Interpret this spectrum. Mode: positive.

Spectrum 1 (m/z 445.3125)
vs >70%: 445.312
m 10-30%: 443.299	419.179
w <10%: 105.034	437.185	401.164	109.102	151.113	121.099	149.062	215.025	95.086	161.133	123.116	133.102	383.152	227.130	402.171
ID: Small ions: 161.133 C12H17+, 133.102 C10H13+, 109.102 C8H13+, 95.086 C7H11+. Observed at 6.6 min.

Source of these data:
Source: Homo sapiens
MS platform: maXis
Preparation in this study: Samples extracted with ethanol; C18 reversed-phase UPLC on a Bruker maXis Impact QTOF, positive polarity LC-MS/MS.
Material: feces
Clinical group: healthy late preterm infant
Method: C18 RP-UPLC maXis Impact positive mode
